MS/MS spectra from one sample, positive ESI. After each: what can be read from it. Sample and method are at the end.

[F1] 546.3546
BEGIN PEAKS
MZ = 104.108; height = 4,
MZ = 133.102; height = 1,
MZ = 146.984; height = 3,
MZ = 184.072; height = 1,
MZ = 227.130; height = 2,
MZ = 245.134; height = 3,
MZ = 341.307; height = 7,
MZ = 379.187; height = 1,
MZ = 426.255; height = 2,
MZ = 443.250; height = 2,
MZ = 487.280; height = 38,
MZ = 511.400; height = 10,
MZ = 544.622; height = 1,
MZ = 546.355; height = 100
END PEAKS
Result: Ion C26H54NNaO7P+, likely [M+Na]+ of C26H54NO7P; structure open. Eluted at 3.2 min.
Fragment ions: 104.108: C5H14NO+; 146.984: C4H4O4P+; 227.130: C12H19O4+; 341.307: C21H41O3+; 487.280: C23H45NaO7P+ (loss of C3H9N); 546.355: C26H54NNaO7P+ (precursor)

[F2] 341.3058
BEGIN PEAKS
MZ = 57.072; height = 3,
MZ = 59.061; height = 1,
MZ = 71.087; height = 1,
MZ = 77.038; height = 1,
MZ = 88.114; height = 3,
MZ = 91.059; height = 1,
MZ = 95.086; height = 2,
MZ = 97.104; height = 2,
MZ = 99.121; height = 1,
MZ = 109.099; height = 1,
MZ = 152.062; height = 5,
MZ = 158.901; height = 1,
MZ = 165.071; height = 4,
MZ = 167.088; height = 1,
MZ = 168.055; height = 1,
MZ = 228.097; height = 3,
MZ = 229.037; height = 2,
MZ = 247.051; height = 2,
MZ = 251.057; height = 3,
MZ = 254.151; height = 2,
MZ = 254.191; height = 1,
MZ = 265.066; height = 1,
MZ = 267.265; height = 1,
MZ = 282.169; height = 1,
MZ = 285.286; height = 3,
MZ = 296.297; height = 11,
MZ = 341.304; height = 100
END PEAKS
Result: Low-mass fragments fit 95.086 C7H11+, 71.087 C5H11+, 59.061 C2H7N2+. Eluted at 3.6 min.

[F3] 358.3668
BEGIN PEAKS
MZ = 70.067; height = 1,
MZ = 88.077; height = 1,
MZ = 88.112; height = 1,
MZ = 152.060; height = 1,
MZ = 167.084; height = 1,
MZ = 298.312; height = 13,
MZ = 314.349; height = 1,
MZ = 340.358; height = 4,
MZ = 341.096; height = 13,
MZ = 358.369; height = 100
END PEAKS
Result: Tentative composition C22H48NO2+. Eluted at 3.6 min.
Fragment ions: 88.077: C4H10NO+; 88.112: C5H14N+; 298.312: C19H40NO+ (loss of C3H8O); 340.358: C22H46NO+ (loss of H2O); 358.369: C22H48NO2+ (precursor)

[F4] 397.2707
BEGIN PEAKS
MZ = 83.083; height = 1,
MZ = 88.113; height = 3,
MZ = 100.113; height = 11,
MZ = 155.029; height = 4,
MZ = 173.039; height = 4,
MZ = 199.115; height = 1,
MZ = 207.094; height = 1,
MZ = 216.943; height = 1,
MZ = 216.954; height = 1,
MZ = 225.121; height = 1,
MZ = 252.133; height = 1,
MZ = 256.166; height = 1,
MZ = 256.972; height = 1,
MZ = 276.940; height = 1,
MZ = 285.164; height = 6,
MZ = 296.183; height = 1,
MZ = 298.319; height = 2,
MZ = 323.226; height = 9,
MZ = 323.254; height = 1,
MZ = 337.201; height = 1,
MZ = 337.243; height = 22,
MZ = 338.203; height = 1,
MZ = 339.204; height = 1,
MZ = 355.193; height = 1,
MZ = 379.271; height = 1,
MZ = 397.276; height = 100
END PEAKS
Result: Low-mass fragments fit 100.113 C6H14N+, 88.113 C5H14N+. Eluted at 3.6 min.

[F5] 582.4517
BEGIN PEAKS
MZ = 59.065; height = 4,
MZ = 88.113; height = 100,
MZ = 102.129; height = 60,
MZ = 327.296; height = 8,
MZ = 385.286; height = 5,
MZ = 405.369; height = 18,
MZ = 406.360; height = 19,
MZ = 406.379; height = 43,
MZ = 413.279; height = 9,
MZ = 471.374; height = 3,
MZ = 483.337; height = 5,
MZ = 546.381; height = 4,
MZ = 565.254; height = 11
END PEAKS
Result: Low-mass fragments fit 102.129 C6H16N+, 88.113 C5H14N+. Eluted at 3.7 min.

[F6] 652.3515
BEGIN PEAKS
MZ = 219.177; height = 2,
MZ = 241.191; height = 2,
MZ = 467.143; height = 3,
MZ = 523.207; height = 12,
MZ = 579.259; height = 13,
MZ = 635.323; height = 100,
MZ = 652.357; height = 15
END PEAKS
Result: Tentative composition C34H56NO7P2+. Eluted at 3.7 min.
Fragment ions: 523.207: C26H37O7P2+ (loss of C8H19N); 635.323: C34H53O7P2+ (loss of NH3); 652.357: C34H56NO7P2+ (precursor)

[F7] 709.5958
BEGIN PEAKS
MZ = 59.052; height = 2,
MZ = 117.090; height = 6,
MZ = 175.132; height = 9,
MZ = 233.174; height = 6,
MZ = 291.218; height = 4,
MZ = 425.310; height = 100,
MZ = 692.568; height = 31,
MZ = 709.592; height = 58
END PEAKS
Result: Ranked ion formulas (unconfirmed): C38H81N2O9+ 0.11. Losses from the precursor: NH3 to 692.568. Eluted at 3.8 min.

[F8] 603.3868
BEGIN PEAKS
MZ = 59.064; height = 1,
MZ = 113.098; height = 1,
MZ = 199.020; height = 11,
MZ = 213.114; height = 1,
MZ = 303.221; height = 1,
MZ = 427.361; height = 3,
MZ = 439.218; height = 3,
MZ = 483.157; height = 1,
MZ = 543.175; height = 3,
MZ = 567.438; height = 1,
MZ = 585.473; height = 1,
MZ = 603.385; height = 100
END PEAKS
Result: Ion C33H56NaO8+, likely [M+Na]+ of C33H56O8; structure open. Another ion of the same compound would help confirm this. Eluted at 3.8 min.
Fragment ions: 199.020: C6H8NaO6+; 213.114: C11H17O4+; 427.361: C29H47O2+ (loss of C4H9NaO6); 603.385: C33H56NaO8+ (precursor)

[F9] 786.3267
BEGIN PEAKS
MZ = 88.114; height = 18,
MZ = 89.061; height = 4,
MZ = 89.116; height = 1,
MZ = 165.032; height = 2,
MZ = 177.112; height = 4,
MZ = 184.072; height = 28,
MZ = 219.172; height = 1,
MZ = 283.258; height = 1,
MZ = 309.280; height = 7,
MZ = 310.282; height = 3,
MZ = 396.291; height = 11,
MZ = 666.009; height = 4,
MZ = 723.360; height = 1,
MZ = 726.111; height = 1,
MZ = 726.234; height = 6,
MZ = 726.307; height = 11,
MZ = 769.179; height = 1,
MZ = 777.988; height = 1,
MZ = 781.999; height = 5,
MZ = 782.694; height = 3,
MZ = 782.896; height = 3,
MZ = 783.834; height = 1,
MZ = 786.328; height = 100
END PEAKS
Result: Losses from the precursor: C2H4O2 to 726.307. Low-mass fragments fit 89.061 C4H9O2+, 88.114 C5H14N+. Eluted at 3.8 min.

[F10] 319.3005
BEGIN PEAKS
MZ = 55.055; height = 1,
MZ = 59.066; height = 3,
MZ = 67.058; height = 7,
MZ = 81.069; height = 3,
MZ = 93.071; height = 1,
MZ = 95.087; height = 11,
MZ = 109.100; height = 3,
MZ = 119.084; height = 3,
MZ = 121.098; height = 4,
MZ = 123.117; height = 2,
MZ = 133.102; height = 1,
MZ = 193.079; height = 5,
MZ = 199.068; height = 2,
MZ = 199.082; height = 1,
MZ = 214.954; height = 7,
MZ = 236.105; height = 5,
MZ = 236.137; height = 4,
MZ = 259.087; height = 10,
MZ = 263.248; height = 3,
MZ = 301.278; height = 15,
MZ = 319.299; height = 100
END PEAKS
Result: Low-mass fragments fit 133.102 C10H13+, 123.117 C9H15+, 93.071 C7H9+, 55.055 C4H7+. Eluted at 3.8 min.

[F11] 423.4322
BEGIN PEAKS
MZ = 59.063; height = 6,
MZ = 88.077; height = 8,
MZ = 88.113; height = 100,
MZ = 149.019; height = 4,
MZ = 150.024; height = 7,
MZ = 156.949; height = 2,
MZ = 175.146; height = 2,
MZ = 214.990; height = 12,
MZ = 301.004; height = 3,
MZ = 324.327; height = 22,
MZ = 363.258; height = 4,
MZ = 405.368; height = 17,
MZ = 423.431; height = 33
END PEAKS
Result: Ranked ion formulas (unconfirmed): C27H55N2O+ 0.24. Low-mass fragments fit 88.113 C5H14N+, 88.077 C4H10NO+. Eluted at 3.9 min.

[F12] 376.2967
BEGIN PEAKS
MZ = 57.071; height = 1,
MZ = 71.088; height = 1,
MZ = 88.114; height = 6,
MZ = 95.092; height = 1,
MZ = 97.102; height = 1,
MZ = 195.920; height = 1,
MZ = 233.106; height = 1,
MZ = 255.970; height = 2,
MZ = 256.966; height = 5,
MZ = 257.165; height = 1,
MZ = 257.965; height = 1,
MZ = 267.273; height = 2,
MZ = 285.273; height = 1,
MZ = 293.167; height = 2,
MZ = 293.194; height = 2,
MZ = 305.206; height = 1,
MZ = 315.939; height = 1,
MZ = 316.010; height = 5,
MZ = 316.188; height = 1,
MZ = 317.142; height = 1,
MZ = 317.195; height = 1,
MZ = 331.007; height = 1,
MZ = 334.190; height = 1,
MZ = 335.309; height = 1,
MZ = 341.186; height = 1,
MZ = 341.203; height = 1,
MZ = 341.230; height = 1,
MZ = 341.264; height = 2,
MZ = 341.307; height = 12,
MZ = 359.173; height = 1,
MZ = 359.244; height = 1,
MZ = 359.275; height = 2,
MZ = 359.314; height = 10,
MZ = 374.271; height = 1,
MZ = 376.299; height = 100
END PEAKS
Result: The ion is C22H43KNO+. Another ion of the same compound would help confirm this. Eluted at 4.4 min.

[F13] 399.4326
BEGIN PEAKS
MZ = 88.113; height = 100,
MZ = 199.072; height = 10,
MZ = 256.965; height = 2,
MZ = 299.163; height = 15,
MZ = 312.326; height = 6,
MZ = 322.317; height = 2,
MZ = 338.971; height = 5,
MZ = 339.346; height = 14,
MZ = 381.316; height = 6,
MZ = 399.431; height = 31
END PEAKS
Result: Ranked ion formulas (unconfirmed): C25H55N2O+ 0.12. Low-mass fragments fit 88.113 C5H14N+. Eluted at 4.4 min.

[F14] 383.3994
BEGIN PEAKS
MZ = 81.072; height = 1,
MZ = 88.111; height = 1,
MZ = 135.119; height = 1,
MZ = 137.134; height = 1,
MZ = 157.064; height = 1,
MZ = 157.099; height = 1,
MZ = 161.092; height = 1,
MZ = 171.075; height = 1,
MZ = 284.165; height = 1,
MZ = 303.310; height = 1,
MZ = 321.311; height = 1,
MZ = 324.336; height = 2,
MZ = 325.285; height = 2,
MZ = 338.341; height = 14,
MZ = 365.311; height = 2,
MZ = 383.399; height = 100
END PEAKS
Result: Ranked ion formulas (unconfirmed): C24H51N2O+ 0.16. Losses from the precursor: C2H7N to 338.341. Eluted at 4.5 min.

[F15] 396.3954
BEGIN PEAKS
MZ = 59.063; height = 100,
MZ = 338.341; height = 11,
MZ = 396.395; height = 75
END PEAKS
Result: Tentative composition C24H50N3O+. Another ion of the same compound would help confirm this. Some main peaks are unassigned, so the spectrum may be mixed. Eluted at 4.5 min.

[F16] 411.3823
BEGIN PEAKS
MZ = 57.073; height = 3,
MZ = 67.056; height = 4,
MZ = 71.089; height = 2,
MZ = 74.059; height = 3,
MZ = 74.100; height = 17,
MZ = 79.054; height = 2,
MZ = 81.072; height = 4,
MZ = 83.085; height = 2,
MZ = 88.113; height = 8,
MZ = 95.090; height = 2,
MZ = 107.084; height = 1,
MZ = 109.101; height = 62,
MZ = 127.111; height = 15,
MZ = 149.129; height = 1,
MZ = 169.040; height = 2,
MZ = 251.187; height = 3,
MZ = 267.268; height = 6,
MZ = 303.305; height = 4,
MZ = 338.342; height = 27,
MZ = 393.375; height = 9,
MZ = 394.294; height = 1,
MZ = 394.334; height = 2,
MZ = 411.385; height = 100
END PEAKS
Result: Tentative composition C26H51O3+. Eluted at 4.5 min.
Fragment ions: 109.101: C8H13+; 127.111: C8H15O+; 267.268: C18H35O+ (loss of C8H16O2); 393.375: C26H49O2+ (loss of H2O); 411.385: C26H51O3+ (precursor)
Structure candidates for C26H50O3 [M+H]+, most likely first: octyl (Z,12R)-12-hydroxyoctadec-9-enoate, CCCCCCCCOC(=O)CCCCCCCC=CCC(O)CCCCCC (0.07); 4-(oxolan-2-yl)butan-2-yl octadecanoate, CCCCCCCCCCCCCCCCCC(=O)OC(C)CCC1CCCO1 (0.07); none of these (0.86)

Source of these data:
Organism: Rattus norvegicus
Study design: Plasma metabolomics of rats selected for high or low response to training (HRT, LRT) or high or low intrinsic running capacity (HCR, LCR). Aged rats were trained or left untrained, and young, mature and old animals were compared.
This injection: strain: low capacity runner (LCR); method: RP LC-QTOF; material: plasma; time: 4 week of age; treatment: untrained control; sex: Male
Study: Metabolomics Workbench ST000759 - GNPS - Age and exercise effect on metabolomics in rats
